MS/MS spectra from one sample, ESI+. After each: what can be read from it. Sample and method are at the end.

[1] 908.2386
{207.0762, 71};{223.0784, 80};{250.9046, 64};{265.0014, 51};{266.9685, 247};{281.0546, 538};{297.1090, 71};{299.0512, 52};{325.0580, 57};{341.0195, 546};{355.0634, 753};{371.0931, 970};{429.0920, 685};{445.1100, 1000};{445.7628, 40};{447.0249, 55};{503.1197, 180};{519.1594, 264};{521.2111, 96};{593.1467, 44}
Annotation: Likely siloxane background ion. This scan alone may not settle the call. Estimated probability 0.93. Elutes at 58.3 min.

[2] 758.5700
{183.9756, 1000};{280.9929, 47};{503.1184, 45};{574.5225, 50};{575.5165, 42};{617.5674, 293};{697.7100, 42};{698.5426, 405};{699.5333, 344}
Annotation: Tentative composition C42H81NO8P+. This scan alone may not settle the call. Elutes at 58.4 min.

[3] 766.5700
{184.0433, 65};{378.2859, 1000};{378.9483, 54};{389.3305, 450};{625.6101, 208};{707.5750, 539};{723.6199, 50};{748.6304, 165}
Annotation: Tentative composition C44H81NO7P+. Elutes at 58.2 min.

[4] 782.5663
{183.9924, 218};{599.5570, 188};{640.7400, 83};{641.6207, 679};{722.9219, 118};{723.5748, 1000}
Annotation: Tentative composition C42H82NNaO8P+. Elutes at 58.0 min.

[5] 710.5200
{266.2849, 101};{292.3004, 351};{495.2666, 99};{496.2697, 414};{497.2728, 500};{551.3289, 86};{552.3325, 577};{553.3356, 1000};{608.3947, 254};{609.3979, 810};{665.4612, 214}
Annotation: Losses from the precursor: C2H7N to 665.4612. Tentative formulas, best first: C40H72NO9+ 0.76. Top candidate: [M+H]+ of C40H71NO9. Under C40H72NO9+: main product ions: 665.4612 C38H65O9+, 609.3979 C34H57O9+, 553.3356 C30H49O9+, 497.2728 C26H41O9+, 292.3004 C20H38N+, 266.2849 C18H36N+. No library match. Elutes at 57.7 min.

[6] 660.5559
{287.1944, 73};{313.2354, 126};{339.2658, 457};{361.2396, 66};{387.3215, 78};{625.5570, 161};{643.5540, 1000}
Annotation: Tentative composition C41H74NO5+. Estimated probability 0.61. Elutes at 58.1 min.
Assigned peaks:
643.5540: C41H73NO4+•
361.2396: C22H33O4+

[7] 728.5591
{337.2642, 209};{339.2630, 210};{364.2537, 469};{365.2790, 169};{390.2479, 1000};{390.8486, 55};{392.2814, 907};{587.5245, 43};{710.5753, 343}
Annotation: Composition C41H79NO7P+; not identified further. This scan alone may not settle the call. Elutes at 58.5 min.

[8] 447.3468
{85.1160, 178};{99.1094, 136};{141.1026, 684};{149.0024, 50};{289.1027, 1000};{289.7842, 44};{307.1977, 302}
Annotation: Tentative composition C28H47O4+. This scan alone may not settle the call. Some main peaks are unassigned, so the spectrum may be mixed. Elutes at 58.1 min.

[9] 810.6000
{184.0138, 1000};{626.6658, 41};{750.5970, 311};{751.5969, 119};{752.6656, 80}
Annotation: Tentative composition C46H85NO8P+. This scan alone may not settle the call. Estimated probability 0.71. Elutes at 58.3 min.
Assigned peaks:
750.5970: C45H83O6P+•

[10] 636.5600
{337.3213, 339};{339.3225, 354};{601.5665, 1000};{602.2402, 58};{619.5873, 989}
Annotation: Likely inorganic or metal-containing ion. Estimated probability 0.80. Elutes at 58.4 min.

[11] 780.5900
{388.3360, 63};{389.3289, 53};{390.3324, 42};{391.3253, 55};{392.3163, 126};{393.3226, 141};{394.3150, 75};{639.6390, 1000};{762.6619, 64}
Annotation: Tentative composition C45H83NO7P+. This scan alone may not settle the call. Some main peaks are unassigned, so the spectrum may be mixed. Elutes at 58.2 min.

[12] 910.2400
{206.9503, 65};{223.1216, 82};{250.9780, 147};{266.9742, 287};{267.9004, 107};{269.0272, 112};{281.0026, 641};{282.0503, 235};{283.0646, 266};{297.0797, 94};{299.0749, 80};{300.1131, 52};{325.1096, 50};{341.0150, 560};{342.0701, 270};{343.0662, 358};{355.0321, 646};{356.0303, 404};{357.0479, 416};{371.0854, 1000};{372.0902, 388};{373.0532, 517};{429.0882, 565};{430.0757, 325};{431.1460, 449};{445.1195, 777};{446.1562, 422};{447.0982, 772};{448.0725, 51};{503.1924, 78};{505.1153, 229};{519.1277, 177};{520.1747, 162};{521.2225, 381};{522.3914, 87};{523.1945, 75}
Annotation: Likely siloxane background ion. This scan alone may not settle the call. Estimated probability 0.93. Elutes at 58.3 min.

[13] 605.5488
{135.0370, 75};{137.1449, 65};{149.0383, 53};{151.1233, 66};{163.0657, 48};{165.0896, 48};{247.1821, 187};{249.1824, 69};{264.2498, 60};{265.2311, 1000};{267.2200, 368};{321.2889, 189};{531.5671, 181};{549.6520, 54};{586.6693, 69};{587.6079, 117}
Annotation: Tentative composition C39H73O4+. This scan alone may not settle the call. Elutes at 58.4 min.

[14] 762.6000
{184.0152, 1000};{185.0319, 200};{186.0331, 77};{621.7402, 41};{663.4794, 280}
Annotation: Likely the lipid PC 34:0 (C42H84NO8P, [M+H]+). Estimated probability 0.73. Elutes at 58.4 min.
Assigned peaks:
185.0319: C7H7NO5+•
184.0152: C7H7NO3P+

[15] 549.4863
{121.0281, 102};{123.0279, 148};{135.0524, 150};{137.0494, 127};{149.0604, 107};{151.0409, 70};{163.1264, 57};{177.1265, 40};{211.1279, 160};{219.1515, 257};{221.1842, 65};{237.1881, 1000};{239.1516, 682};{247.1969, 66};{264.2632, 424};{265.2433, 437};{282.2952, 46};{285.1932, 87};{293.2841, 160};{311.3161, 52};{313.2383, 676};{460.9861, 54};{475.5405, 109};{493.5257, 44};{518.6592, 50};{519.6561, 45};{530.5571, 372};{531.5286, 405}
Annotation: Composition C35H65O4+; not identified further. This scan alone may not settle the call. Elutes at 57.7 min.

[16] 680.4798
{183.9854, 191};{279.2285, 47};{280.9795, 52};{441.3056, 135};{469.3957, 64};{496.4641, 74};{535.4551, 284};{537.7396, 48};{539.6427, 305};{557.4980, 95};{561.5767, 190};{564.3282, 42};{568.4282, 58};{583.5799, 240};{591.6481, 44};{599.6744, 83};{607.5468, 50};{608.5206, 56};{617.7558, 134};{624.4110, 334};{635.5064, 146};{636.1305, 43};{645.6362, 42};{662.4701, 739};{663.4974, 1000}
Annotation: Tentative composition C42H67NO4P+. Another ion of the same compound would help confirm this. Some main peaks are unassigned, so the spectrum may be mixed. Elutes at 57.6 min.

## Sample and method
Sample origin: Mus musculus
Instrument: LTQ Orbitrap Velos
Material: lung
Method: lipidomics LC-MS/MS positive mode, LTQ Orbitrap Velos
Time: 4 days
Dataset: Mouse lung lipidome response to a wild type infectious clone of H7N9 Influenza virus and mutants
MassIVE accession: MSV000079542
